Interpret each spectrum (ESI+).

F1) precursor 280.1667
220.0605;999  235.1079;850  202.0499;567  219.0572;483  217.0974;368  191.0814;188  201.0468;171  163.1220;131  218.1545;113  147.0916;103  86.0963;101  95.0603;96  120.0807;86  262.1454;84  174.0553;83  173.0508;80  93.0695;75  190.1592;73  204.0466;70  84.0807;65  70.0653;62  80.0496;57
Composition C14H22N3O3+; not identified further. This scan alone may not settle the call. Elutes at 248 s.

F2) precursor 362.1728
362.1694;999(C18H24N3O5+ precursor)  84.0808;311(C5H10N+)  275.1388;201(C15H19N2O3+ (C3H5NO2 lost))  320.1605;154(C16H22N3O4+ (C2H2O lost))  86.0961;116(C5H12N+)  70.0651;99(C4H8N+)  190.0729;91  274.1537;73  120.0809;73(C8H10N+)  163.0863;54(C9H11N2O+)  191.0817;54(C10H11N2O2+)  55.0545;46(C4H7+)  72.0810;45(C4H10N+)  247.1437;44(C14H19N2O2+)  116.0703;43(C5H10NO2+)  95.0855;43(C7H11+)  69.0701;41(C5H9+)  107.0489;39(C7H7O+)  71.0492;39(C4H7O+)  121.0646;39(C8H9O+)  105.0697;37(C8H9+)  316.1643;35
Best ion formula, uncertain: C18H24N3O5+. This scan alone may not settle the call. (p = 0.79). Elutes at 248 s.

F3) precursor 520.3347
206.1178;999(C12H16NO2+)  89.0598;811(C4H9O2+)  107.0493;799(C7H7O+)  133.0860;532(C6H13O3+)  84.0810;416  425.2444;281  70.0652;244  177.1129;212(C8H17O4+)  149.0603;205(C9H9O2+)  110.0716;159  86.0965;152  121.0651;142(C8H9O+)  220.1337;140(C13H18NO2+)  503.3064;127(C22H47O12+ (NH3 lost))  112.1122;82  277.1923;81  116.0709;79  120.0811;76  156.0763;75  72.0811;70  91.0543;64(C7H7+)  87.0443;62(C4H7O2+)
Composition C22H50NO12+; not identified further. Likely class: Organooxygen compounds. This scan alone may not settle the call. (p = 0.95). Elutes at 248 s.

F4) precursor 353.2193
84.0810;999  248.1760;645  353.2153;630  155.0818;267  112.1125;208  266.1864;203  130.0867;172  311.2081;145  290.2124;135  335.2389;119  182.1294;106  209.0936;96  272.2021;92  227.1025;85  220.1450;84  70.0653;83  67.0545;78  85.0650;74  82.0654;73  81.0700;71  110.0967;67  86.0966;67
Neutral losses: C2H2O to 311.2081. Ranked ion formulas (unconfirmed): C17H29N4O4+, score 0.78. If right, neutral C17H28N4O4, [M+H]+. Assuming C17H29N4O4+: main product ions: 311.2081 C15H27N4O3+, 266.1864 C14H24N3O2+, 248.1760 C14H22N3O+, 227.1025 C10H15N2O4+, 220.1450 C12H18N3O+, 182.1294 C9H16N3O+, 155.0818 C7H11N2O2+, 130.0867 C6H12NO2+, 112.1125 C7H14N+, 110.0967 C7H12N+, 86.0966 C5H12N+, 85.0650 C5H9O+, 84.0810 C5H10N+, 82.0654 C5H8N+, 81.0700 C6H9+, 70.0653 C4H8N+, 67.0545 C5H7+. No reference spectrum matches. Elutes at 249 s.

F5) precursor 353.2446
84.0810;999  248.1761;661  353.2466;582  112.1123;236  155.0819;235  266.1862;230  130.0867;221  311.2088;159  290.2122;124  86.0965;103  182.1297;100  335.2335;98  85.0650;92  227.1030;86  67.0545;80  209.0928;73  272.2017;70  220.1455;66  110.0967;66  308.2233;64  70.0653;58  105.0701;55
Low-mass fragments fit 155.0819 C7H11N2O2+, 130.0867 C6H12NO2+, 112.1123 C7H14N+, 110.0967 C7H12N+, 105.0701 C8H9+, 86.0965 C5H12N+, 85.0650 C5H9O+, 84.0810 C5H10N+, 70.0653 C4H8N+, 67.0545 C5H7+. Possible markers: 84.0810 (lysine or pipecolate immonium). Formula: undetermined. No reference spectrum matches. Elutes at 249 s.

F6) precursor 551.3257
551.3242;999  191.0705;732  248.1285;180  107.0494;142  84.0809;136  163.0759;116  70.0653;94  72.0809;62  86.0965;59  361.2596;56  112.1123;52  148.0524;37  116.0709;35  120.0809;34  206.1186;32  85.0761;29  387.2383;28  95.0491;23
Low-mass fragments fit 112.1123 C7H14N+, 107.0494 C7H7O+, 86.0965 C5H12N+, 84.0809 C5H10N+, 72.0809 C4H10N+, 70.0653 C4H8N+. Possible markers: 84.0809 (lysine or pipecolate immonium). Formula: undetermined. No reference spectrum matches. Elutes at 249 s.

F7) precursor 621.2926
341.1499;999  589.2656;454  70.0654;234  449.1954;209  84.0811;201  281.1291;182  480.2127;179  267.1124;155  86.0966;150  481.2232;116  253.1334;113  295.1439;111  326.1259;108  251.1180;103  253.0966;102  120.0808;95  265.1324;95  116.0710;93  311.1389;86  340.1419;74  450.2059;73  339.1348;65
Neutral losses: CH4O to 589.2656. Low-mass fragments fit 120.0808 C8H10N+, 116.0710 C5H10NO2+, 86.0966 C5H12N+, 84.0811 C5H10N+, 70.0654 C4H8N+. Possible markers: 84.0811 (lysine or pipecolate immonium), 70.0654 (proline immonium). Formula: undetermined. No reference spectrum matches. Elutes at 249 s.

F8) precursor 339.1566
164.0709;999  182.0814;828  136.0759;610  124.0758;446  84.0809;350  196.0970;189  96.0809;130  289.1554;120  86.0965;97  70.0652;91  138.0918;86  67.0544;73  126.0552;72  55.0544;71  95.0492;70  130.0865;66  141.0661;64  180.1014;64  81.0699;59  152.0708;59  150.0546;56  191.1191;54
Neutral losses: C8H13NO5 to 136.0759. Ranked ion formulas (unconfirmed): C16H23N2O6+, score 0.72. If right, neutral C16H22N2O6, [M+H]+. Assuming C16H23N2O6+: fragments: 196.0970 C10H14NO3+, 191.1191 C11H15N2O+, 182.0814 C9H12NO3+, 180.1014 C10H14NO2+, 164.0709 C9H10NO2+, 152.0708 C8H10NO2+, 150.0546 C8H8NO2+, 141.0661 C6H9N2O2+, 138.0918 C8H12NO+, 136.0759 C8H10NO+, 130.0865 C6H12NO2+, 126.0552 C6H8NO2+, 124.0758 C7H10NO+, 96.0809 C6H10N+, 95.0492 C6H7O+, 86.0965 C5H12N+, 84.0809 C5H10N+, 81.0699 C6H9+, 70.0652 C4H8N+, 67.0544 C5H7+, 55.0544 C4H7+. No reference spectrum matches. Elutes at 249 s.

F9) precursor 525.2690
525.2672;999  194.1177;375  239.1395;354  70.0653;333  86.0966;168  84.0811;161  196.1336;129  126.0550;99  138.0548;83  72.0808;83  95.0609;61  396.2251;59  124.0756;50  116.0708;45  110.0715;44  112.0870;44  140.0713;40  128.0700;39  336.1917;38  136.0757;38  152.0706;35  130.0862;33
Neutral losses: C5H7NO3 to 396.2251. Low-mass fragments fit 152.0706 C8H10NO2+, 140.0713 C7H10NO2+, 136.0757 C8H10NO+, 130.0862 C6H12NO2+, 126.0550 C6H8NO2+, 124.0756 C7H10NO+, 116.0708 C5H10NO2+, 112.0870 C5H10N3+, 110.0715 C5H8N3+, 95.0609 C5H7N2+, 86.0966 C5H12N+, 84.0811 C5H10N+, 72.0808 C4H10N+, 70.0653 C4H8N+. Possible markers: 84.0811 (lysine or pipecolate immonium), 70.0653 (proline immonium). Formula: undetermined. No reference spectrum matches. Elutes at 250 s.

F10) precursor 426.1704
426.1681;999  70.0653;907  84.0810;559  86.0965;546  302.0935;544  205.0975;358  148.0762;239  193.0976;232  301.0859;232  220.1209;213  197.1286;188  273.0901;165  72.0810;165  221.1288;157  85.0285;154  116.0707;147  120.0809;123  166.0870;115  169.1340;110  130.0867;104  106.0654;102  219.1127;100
Ranked ion formulas (unconfirmed): C19H28N3O6S+, score 0.50. If right, neutral C19H27N3O6S, [M+H]+. Assuming C19H28N3O6S+: main product ions: 301.0859 C12H17N2O5S+, 273.0901 C11H17N2O4S+, 221.1288 C12H17N2O2+, 219.1127 C12H15N2O2+, 205.0975 C11H13N2O2+, 197.1286 C10H17N2O2+, 193.0976 C10H13N2O2+, 169.1340 C9H17N2O+, 166.0870 C9H12NO2+, 148.0762 C9H10NO+, 130.0867 C6H12NO2+, 120.0809 C8H10N+, 116.0707 C5H10NO2+, 106.0654 C7H8N+, 86.0965 C5H12N+, 85.0285 C4H5O2+, 84.0810 C5H10N+, 72.0810 C4H10N+, 70.0653 C4H8N+. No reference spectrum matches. Elutes at 250 s.

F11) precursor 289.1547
289.1549;999(C16H21N2O3+ precursor)  158.0602;489(C10H8NO+)  243.1494;327(C15H19N2O+ (CH2O2 lost))  130.0655;264(C9H8N+)  84.0808;190(C5H10N+)  144.1020;160(C7H14NO2+)  160.0758;152(C10H10NO+)  91.0544;131(C7H7+)  81.0700;121(C6H9+)  69.0701;115(C5H9+)  95.0856;108(C7H11+)  70.0653;100(C4H8N+)  79.0542;97(C6H7+)  105.0699;86(C8H9+)  117.0698;82(C9H9+)  146.0602;82(C9H8NO+)  271.1714;78  119.0859;77(C9H11+)  107.0490;76(C7H7O+)  86.0965;74(C5H12N+)  132.0806;71(C9H10N+)  93.0701;69(C7H9+)
C16H21N2O3+; most likely C16H20N2O3 as [M+H]+. No structure assigned. (p = 0.84). Elutes at 250 s.

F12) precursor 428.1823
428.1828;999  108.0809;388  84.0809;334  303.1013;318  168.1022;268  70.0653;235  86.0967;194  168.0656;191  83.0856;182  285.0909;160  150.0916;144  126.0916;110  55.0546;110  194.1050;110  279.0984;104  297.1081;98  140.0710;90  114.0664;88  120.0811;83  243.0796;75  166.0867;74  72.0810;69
Ranked ion formulas (unconfirmed): C22H26N3O6+, score 0.75. If right, neutral C22H25N3O6, [M+H]+. Assuming C22H26N3O6+: fragment formulas: 303.1013 C20H15O3+, 297.1081 C13H17N2O6+, 285.0909 C20H13O2+, 279.0984 C13H15N2O5+, 168.1022 C9H14NO2+, 168.0656 C8H10NO3+, 166.0867 C9H12NO2+, 150.0916 C9H12NO+, 140.0710 C7H10NO2+, 126.0916 C7H12NO+, 120.0811 C8H10N+, 114.0664 C4H8N3O+, 108.0809 C7H10N+, 86.0967 C5H12N+, 84.0809 C5H10N+, 83.0856 C6H11+, 72.0810 C4H10N+, 70.0653 C4H8N+, 55.0546 C4H7+. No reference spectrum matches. Elutes at 253 s.

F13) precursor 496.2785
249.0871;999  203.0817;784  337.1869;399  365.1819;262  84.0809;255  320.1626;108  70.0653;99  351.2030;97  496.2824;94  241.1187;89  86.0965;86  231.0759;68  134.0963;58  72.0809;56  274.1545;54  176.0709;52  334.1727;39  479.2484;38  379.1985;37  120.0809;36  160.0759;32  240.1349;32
Low-mass fragments fit 134.0963 C9H12N+, 86.0965 C5H12N+, 84.0809 C5H10N+, 72.0809 C4H10N+, 70.0653 C4H8N+. Possible markers: 84.0809 (lysine or pipecolate immonium). Formula: undetermined. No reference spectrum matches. Elutes at 253 s.

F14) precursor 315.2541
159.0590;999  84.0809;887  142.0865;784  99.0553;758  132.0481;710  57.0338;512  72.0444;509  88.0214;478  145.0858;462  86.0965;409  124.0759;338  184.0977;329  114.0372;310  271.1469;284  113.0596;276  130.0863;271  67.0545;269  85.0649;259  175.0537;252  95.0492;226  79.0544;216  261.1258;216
Low-mass fragments fit 145.0858 C7H13O3+, 113.0596 C6H9O2+, 99.0553 C4H7N2O+, 95.0492 C6H7O+, 86.0965 C5H12N+, 85.0649 C5H9O+, 84.0809 C5H10N+, 79.0544 C6H7+, 72.0444 C3H6NO+, 67.0545 C5H7+, 57.0338 C3H5O+. Possible markers: 86.0965 (leucine or isoleucine immonium), 84.0809 (lysine or pipecolate immonium). Formula: undetermined. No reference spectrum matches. Elutes at 255 s.

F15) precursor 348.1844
223.1694;999(C14H23O2+)  348.1846;857(C16H30NO5S+ precursor)  137.0966;384(C9H13O+)  107.0857;363(C8H11+)  205.1589;318(C14H21O+)  71.0493;314(C4H7O+)  84.0809;252(C5H10N+)  109.1014;252(C8H13+)  93.0700;250(C7H9+)  304.2038;218  95.0603;216  126.0221;200(C2H8NO3S+)  67.0544;184(C5H7+)  95.0856;166(C7H11+)  81.0700;163(C6H9+)  125.0964;162(C8H13O+)  135.1170;153(C10H15+)  119.0858;147(C9H11+)  69.0700;144(C5H9+)  174.1030;136  121.1012;128(C9H13+)  97.0648;122(C6H9O+)
C16H30NO5S+; most likely C16H29NO5S as [M+H]+. No structure assigned. (p = 0.75). Elutes at 255 s.

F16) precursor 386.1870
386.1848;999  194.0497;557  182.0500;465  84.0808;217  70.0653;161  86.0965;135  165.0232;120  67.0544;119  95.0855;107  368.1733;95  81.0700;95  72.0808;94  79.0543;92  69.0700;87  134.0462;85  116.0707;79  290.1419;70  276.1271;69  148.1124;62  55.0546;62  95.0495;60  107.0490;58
Low-mass fragments fit 148.1124 C10H14N+, 134.0462 C5H4N5+, 116.0707 C5H10NO2+, 107.0490 C7H7O+, 95.0855 C7H11+, 95.0495 C6H7O+, 86.0965 C5H12N+, 84.0808 C5H10N+, 81.0700 C6H9+, 79.0543 C6H7+, 72.0808 C4H10N+, 70.0653 C4H8N+, 69.0700 C5H9+, 67.0544 C5H7+, 55.0546 C4H7+. Possible markers: 86.0965 (leucine or isoleucine immonium), 84.0808 (lysine or pipecolate immonium), 70.0653 (proline immonium). Ranked ion formulas (unconfirmed): C16H28N5O4S+, score 0.38. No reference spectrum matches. Elutes at 256 s.

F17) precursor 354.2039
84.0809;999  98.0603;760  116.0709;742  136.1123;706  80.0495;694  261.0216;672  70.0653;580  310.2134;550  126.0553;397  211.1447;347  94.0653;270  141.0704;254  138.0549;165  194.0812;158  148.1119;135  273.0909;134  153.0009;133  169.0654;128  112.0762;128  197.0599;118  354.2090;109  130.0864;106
Neutral losses: CO2 to 310.2134. Low-mass fragments fit 148.1119 C10H14N+, 141.0704 C11H9+, 138.0549 C7H8NO2+, 136.1123 C9H14N+, 130.0864 C6H12NO2+, 126.0553 C6H8NO2+, 116.0709 C5H10NO2+, 112.0762 C6H10NO+, 98.0603 C5H8NO+, 94.0653 C6H8N+, 84.0809 C5H10N+, 80.0495 C5H6N+, 70.0653 C4H8N+. Possible markers: 84.0809 (lysine or pipecolate immonium), 70.0653 (proline immonium). Formula: undetermined. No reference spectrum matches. Elutes at 256 s.

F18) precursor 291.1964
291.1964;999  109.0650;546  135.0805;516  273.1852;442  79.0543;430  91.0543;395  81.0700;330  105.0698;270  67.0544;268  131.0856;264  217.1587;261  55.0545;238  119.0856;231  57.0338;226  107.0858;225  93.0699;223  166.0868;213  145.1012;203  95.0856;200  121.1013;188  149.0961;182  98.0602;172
Neutral losses: H2O to 273.1852. Low-mass fragments fit 149.0961 C10H13O+, 145.1012 C11H13+, 135.0805 C9H11O+, 131.0856 C10H11+, 121.1013 C9H13+, 119.0856 C9H11+, 109.0650 C7H9O+, 107.0858 C8H11+, 105.0698 C8H9+, 98.0602 C5H8NO+, 95.0856 C7H11+, 93.0699 C7H9+, 91.0543 C7H7+, 81.0700 C6H9+, 79.0543 C6H7+, 67.0544 C5H7+, 57.0338 C3H5O+, 55.0545 C4H7+. Possible markers: 91.0543 (benzyl or tropylium). Formula: undetermined. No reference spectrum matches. Elutes at 257 s.

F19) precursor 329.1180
184.0430;999(C8H10NO2S+)  329.1168;834(C14H21N2O5S+ precursor)  72.0808;161(C4H10N+)  84.0809;143(C5H10N+)  283.1133;140  70.0653;127(C4H8N+)  124.0760;96(C7H10NO+)  126.0555;92(C6H8NO2+)  156.0478;90(C7H10NOS+)  86.0966;83(C5H12N+)  198.0768;82(C9H12NO4+)  170.0813;80(C8H12NO3+)  311.1048;77  115.0215;66(C5H7OS+)  138.0551;66(C7H8NO2+)  140.0709;65(C7H10NO2+)  152.0706;59(C8H10NO2+)  55.0546;57(C4H7+)  166.0321;52(C8H8NOS+)  100.0218;52(C4H6NS+)  95.0858;48(C7H11+)  93.0700;46(C7H9+)
C14H21N2O5S+; most likely C14H20N2O5S as [M+H]+. No structure assigned. (p = 0.73). Elutes at 257 s.

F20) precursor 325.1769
164.0708;999(C9H10NO2+)  136.0759;714(C8H10NO+)  182.0815;692(C9H12NO3+)  126.0914;639(C7H12NO+)  84.0807;491(C5H10N+)  83.0856;358(C6H11+)  55.0546;346(C4H7+)  325.1760;257(C16H25N2O5+ precursor)  81.0700;150(C6H9+)  91.0542;148(C7H7+)  82.0653;117(C5H8N+)  124.0758;116(C7H10NO+)  289.1808;100  95.0856;97(C7H11+)  67.0544;95(C5H7+)  95.0496;93(C6H7O+)  79.0543;91(C6H7+)  93.0698;91(C7H9+)  307.1962;86  105.0698;86(C8H9+)  107.0493;85(C7H7O+)  109.0649;78(C7H9O+)
Best ion formula, uncertain: C16H25N2O5+. Another ion of the same compound would help confirm this. (p = 0.65). Elutes at 257 s.

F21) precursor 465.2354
251.1390;999(C13H19N2O3+)  84.0809;558(C5H10N+)  134.0968;306(C9H12N+)  146.0966;221(C10H12N+)  148.1122;169(C10H14N+)  163.1232;109(C10H15N2+)  130.0864;104(C6H12NO2+)  126.0916;96(C7H12NO+)  86.0967;96(C5H12N+)  205.1335;95(C12H17N2O+)  94.0652;91(C6H8N+)  70.0652;90(C4H8N+)  360.1908;78(C19H26N3O4+)  233.1285;75(C13H17N2O2+)  80.0494;67(C5H6N+)  120.0812;66(C8H10N+)  294.1443;57(C14H20N3O4+)  277.1180;56(C14H17N2O4+)  189.1024;52(C11H13N2O+)  164.1073;48(C10H14NO+)  67.0544;43(C5H7+)  72.0809;37
Best ion formula, uncertain: C22H33N4O7+. The call may need more than this one scan. (p = 0.75). Elutes at 258 s.

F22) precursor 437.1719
72.0809;999(C4H10N+)  378.0978;988(C21H16NO6+ (C3H9N lost))  437.1700;949(C24H25N2O6+ precursor)  420.1436;843(C24H22NO6+ (NH3 lost))  84.0809;395(C5H10N+)  70.0653;181(C4H8N+)  349.0710;171(C20H13O6+ (C4H12N2 lost))  306.0522;108(C18H10O5+•)  120.0813;72(C8H10N+)  91.0544;72(C7H7+)  86.0965;65(C5H12N+)  318.0487;64  366.0934;64  105.0698;62(C8H9+)  116.0708;53(C5H10NO2+)  85.0649;52(C5H9O+)  348.0872;51(C20H14NO5+ (C4H11NO lost))  123.0805;50(C8H11O+)  130.0858;50(C6H12NO2+)  83.0494;50(C5H7O+)  128.1085;50  82.0651;49(C5H8N+)
C24H25N2O6+; most likely C24H24N2O6 as [M+H]+. No structure assigned. (p = 0.85). Elutes at 259 s.

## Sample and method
Source: Mus musculus
Instrument: Q Exactive
Strain: C57BL/6J
Material: feces
Method: Q Exactive
Dataset: Hyperglycemic Gut Antibiotic Resilience
MassIVE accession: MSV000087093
